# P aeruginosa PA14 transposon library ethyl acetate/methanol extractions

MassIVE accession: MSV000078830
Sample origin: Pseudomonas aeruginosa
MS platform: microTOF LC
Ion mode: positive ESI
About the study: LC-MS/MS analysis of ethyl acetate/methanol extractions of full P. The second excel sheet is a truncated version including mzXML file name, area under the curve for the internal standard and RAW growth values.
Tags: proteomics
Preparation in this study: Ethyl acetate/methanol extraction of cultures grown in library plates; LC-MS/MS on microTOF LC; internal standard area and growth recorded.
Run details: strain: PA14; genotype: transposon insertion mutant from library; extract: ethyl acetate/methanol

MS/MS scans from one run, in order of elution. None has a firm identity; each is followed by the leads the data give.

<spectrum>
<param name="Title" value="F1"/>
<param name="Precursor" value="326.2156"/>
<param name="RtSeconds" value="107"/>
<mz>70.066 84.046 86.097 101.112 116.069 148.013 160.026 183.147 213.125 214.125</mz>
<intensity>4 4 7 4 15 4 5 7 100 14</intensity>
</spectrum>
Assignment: Tentative composition C21H28NO2+. This scan alone may not settle the call.
Peak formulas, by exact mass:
- m/z 213.125 C15H17O+ (C6H11NO lost)
- m/z 116.069 C5H10NO2+
- m/z 86.097 C5H12N+
- m/z 84.046 C4H6NO+

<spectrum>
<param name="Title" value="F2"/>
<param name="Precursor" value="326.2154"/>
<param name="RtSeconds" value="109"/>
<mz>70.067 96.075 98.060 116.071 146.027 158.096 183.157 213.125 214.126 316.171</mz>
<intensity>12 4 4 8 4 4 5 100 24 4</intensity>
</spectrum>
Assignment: Tentative composition C21H28NO2+. This scan alone may not settle the call.
Peak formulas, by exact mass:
- m/z 213.125 C15H17O+ (C6H11NO lost)
- m/z 116.071 C5H10NO2+

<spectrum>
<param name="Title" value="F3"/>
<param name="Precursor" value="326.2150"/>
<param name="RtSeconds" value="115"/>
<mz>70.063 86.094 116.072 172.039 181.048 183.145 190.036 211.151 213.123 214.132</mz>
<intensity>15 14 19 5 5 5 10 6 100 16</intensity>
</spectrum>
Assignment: Tentative composition C21H28NO2+. This scan alone may not settle the call. Some main peaks are unassigned, so the spectrum may be mixed.

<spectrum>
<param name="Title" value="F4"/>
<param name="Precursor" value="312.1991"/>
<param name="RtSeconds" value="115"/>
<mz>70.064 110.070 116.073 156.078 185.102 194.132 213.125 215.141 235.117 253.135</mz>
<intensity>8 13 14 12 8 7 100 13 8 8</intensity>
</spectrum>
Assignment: Tentative composition C20H26NO2+. This scan alone may not settle the call.
Peak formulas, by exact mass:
- m/z 215.141 C15H19O+ (C5H7NO lost)
- m/z 213.125 C15H17O+ (C5H9NO lost)
- m/z 70.064 C4H8N+

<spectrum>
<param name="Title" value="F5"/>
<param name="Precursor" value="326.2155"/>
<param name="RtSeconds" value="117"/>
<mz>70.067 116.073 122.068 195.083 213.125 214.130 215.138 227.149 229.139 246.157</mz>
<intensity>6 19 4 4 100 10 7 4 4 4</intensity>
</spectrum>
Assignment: Tentative composition C21H28NO2+. This scan alone may not settle the call.
Peak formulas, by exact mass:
- m/z 213.125 C15H17O+ (C6H11NO lost)
- m/z 70.067 C4H8N+

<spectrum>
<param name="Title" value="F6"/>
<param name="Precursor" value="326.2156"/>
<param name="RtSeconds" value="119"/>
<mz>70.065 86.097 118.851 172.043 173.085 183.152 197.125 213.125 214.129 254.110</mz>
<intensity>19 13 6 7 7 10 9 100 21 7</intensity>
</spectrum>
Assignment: Tentative composition C21H28NO2+. This scan alone may not settle the call.
Peak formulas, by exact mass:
- m/z 213.125 C15H17O+ (C6H11NO lost)
- m/z 86.097 C5H12N+
- m/z 70.065 C4H8N+

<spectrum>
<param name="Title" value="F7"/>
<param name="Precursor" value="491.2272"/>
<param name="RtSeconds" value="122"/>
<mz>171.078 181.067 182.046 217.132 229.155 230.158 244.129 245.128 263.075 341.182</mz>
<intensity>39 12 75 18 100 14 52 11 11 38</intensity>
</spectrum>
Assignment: Tentative composition C22H31N6O7+. This ion alone may not settle the call.
Peak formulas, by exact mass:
- m/z 245.128 C14H17N2O2+
- m/z 244.129 C10H18N3O4+
- m/z 229.155 C11H21N2O3+

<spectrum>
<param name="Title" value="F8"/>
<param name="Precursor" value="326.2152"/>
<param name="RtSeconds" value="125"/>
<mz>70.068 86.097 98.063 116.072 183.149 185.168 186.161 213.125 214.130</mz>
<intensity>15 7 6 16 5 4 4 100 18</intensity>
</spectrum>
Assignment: Tentative composition C21H28NO2+. This scan alone may not settle the call.
Peak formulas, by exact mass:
- m/z 213.125 C15H17O+ (C6H11NO lost)
- m/z 116.072 C5H10NO2+
- m/z 86.097 C5H12N+

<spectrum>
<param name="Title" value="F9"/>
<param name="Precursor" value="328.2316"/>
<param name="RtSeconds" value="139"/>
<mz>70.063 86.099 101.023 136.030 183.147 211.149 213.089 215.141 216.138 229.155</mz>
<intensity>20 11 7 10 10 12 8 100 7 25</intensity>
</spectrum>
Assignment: Tentative composition C14H34NO7+. This spectrum alone may not be enough to confirm it. Some main peaks are unassigned, so the spectrum may be mixed.

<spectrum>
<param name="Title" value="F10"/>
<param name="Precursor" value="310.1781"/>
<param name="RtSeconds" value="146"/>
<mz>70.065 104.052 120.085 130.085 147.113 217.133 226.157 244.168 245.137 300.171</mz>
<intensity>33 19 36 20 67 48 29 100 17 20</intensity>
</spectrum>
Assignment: Tentative composition C15H24N3O4+. This spectrum alone may not be enough to confirm it.
Peak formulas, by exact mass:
- m/z 244.168 C11H22N3O3+ (C4H2O lost)
- m/z 226.157 C11H20N3O2+ (C4H4O2 lost)
- m/z 217.133 C13H17N2O+ (C2H7NO3 lost)
- m/z 147.113 C6H15N2O2+ (C9H9NO2 lost)
- m/z 130.085 C6H12NO2+ (C9H12N2O2 lost)
- m/z 70.065 C4H8N+
Chance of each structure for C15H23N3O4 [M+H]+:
- Pro-Pro-Pro, O=C(O)C1CCCN1C(=O)C1CCCN1C(=O)C1CCCN1 (29%)
- not listed (71%)

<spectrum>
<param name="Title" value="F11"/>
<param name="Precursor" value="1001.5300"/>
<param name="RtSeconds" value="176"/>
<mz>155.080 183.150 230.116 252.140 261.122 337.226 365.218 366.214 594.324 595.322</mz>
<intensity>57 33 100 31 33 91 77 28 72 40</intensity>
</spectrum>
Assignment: Tentative composition C47H73N10O14+. This spectrum alone may not be enough to confirm it.
Peak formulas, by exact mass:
- m/z 183.150 C10H19N2O+
Chance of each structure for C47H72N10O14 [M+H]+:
- CC(C)CC(NC(=O)C(NC(=O)C1CCCN1C(=O)C(CCC(=O)O)NC(=O)C(CCC(N)=O)NC(=O)C(N)Cc1ccc(O)cc1)C(C)C)C(=O)NCC(=O)N1CCCC1C(=O)NC(C(=O)O)C(C)C (19%)
- not listed (81%)

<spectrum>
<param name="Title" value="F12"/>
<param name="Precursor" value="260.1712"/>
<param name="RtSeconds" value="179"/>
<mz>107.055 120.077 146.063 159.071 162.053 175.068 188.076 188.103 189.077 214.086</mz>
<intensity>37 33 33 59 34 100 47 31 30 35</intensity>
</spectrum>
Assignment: Probably not a sample metabolite as such: calcium adduct ion, CaC15H26N+. This scan alone may not settle the call.

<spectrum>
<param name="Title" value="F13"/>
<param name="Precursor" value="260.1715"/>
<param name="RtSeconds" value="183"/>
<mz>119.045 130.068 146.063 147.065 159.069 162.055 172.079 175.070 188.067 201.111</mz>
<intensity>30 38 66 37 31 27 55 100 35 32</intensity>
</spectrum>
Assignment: Probably not a sample metabolite as such: calcium adduct ion, CaC15H26N+. This scan alone may not settle the call.

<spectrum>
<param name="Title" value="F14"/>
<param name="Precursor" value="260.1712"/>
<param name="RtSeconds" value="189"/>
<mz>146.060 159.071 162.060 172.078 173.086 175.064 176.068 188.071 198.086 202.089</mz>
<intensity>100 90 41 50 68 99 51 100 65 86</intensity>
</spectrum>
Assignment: Probably not a sample metabolite as such: calcium adduct ion, CaC15H26N+. This scan alone may not settle the call.

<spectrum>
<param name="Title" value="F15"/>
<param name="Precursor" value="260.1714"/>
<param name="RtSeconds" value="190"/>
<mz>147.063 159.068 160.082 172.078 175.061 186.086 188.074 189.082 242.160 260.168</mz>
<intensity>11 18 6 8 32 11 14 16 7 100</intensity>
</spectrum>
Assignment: Probably not a sample metabolite as such: calcium adduct ion, CaC15H26N+. This scan alone may not settle the call.

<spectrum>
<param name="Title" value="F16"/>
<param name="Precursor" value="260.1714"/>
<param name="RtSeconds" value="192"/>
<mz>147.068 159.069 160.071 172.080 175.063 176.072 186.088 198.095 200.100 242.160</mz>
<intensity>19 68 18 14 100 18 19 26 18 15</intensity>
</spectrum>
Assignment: Probably not a sample metabolite as such: calcium adduct ion, CaC15H26N+. This scan alone may not settle the call.

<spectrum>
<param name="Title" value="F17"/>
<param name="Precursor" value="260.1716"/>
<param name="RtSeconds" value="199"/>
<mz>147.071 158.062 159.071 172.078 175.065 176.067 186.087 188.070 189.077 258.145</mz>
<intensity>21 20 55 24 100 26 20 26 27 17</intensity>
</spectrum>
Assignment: Probably not a sample metabolite as such: calcium adduct ion, CaC15H26N+. This scan alone may not settle the call.

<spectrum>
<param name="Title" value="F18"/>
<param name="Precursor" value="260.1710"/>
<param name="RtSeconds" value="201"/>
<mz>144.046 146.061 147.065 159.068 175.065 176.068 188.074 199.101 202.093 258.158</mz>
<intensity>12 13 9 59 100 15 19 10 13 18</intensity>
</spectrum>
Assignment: Probably not a sample metabolite as such: calcium adduct ion, CaC15H26N+.

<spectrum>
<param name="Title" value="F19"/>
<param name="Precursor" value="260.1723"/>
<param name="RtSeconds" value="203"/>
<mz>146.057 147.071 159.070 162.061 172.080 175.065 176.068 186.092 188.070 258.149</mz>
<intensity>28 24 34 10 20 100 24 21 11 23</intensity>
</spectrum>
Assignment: Probably not a sample metabolite as such: calcium adduct ion, CaC15H26N+. This scan alone may not settle the call.

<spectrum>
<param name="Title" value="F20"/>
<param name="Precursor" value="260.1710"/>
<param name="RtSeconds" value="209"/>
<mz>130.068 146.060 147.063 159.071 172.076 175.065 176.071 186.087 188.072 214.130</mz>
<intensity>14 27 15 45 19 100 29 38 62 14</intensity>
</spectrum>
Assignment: Probably not a sample metabolite as such: calcium adduct ion, CaC15H26N+.

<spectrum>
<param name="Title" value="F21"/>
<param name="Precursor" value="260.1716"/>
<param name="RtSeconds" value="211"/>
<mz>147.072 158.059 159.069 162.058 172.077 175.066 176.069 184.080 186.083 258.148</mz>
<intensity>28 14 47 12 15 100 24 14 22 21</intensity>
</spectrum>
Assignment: Probably not a sample metabolite as such: calcium adduct ion, CaC15H26N+. This scan alone may not settle the call.

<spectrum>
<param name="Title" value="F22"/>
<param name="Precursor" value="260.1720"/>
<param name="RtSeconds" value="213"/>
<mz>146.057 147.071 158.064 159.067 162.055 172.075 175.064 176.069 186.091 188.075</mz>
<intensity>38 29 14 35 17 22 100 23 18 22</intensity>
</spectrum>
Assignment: Probably not a sample metabolite as such: calcium adduct ion, CaC15H26N+. This scan alone may not settle the call.

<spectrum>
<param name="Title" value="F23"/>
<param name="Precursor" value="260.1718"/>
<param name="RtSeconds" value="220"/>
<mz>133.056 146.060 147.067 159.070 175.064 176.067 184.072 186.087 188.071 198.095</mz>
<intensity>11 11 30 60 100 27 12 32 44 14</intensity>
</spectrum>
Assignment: Probably not a sample metabolite as such: calcium adduct ion, CaC15H26N+.

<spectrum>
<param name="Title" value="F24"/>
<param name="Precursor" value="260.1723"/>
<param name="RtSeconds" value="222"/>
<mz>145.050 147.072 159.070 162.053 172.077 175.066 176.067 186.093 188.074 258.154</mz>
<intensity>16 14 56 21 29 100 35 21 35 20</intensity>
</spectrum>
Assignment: Probably not a sample metabolite as such: calcium adduct ion, CaC15H26N+.

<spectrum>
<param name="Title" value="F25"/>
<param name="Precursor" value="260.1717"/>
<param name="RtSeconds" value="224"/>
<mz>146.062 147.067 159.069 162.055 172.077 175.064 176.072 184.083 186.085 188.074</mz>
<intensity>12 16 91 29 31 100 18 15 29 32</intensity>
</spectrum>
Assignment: Probably not a sample metabolite as such: calcium adduct ion, CaC15H26N+.

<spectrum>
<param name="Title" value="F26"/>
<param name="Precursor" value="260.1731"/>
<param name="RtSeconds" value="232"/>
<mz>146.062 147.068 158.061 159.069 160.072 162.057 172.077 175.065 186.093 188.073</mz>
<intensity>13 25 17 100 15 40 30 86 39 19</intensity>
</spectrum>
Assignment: Probably not a sample metabolite as such: calcium adduct ion, CaC15H26N+.

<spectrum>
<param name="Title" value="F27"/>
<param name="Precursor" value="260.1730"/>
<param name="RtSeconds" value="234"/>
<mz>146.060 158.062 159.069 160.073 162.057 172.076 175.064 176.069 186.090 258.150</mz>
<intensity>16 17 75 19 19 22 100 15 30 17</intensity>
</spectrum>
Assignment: Probably not a sample metabolite as such: calcium adduct ion, CaC15H26N+.

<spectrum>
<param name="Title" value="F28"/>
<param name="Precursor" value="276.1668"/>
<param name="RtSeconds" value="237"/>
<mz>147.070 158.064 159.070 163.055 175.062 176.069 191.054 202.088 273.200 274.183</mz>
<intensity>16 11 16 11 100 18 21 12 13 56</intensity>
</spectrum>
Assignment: Probably not a sample metabolite as such: calcium adduct ion, CaC15H26NO+. This scan alone may not settle the call.

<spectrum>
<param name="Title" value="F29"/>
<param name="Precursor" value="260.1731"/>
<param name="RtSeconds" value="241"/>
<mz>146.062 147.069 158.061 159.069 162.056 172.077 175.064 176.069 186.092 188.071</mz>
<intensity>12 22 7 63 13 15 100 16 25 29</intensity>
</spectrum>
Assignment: Probably not a sample metabolite as such: calcium adduct ion, CaC15H26N+.

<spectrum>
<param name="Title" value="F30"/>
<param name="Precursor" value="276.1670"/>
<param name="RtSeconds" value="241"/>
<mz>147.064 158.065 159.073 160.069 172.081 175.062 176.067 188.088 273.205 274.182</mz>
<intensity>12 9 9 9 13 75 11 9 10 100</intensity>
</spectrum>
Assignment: Probably not a sample metabolite as such: calcium adduct ion, CaC15H26NO+. This scan alone may not settle the call.
